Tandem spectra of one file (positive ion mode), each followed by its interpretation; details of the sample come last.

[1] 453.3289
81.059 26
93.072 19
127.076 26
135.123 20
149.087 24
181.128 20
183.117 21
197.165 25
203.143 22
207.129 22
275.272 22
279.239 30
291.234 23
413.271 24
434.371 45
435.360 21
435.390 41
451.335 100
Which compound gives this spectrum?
Unassigned. RT = 8.3 min

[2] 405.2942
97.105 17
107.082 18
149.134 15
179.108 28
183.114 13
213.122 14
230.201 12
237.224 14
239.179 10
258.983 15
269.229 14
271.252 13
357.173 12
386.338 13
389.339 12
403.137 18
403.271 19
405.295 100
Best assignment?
Fragments with one fitting formula: 149.134 C11H17+. RT = 8.2 min

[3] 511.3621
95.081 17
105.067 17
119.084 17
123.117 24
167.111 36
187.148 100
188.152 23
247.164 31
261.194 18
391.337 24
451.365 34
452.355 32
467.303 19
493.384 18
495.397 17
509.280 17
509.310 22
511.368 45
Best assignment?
Fragments with one fitting formula: 123.117 C9H15+. RT = 7.8 min

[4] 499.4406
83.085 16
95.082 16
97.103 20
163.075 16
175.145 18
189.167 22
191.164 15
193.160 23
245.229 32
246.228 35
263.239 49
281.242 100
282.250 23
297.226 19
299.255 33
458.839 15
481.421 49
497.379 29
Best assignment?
Fragments with one fitting formula: 97.103 C7H13+, 83.085 C6H11+. RT = 8.7 min

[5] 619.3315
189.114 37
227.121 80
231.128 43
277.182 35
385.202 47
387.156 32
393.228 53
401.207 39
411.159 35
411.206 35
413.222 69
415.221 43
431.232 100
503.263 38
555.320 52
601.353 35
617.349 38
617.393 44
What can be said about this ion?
Losses from the precursor: CH2O2 + H2O to 555.320. RT = 4.8 min

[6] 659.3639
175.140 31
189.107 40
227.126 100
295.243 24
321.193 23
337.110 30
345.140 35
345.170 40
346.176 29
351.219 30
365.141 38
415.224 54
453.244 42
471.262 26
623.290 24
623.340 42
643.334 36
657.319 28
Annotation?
Losses from the precursor: 2 H2O to 623.340. RT = 5.3 min

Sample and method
Sample origin: Homo sapiens
Mass spectrometer: maXis
Study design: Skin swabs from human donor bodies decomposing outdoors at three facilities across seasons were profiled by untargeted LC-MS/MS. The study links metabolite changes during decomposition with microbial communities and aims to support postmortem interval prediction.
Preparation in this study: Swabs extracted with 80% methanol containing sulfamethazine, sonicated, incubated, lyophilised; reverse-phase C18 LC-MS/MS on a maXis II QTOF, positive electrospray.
Sample: clinical group: deceased; method: reverse phase C18, positive ESI, maXis II; treatment: decomposition of donor body outdoors; extract: 80% methanol; material: skin swab
Data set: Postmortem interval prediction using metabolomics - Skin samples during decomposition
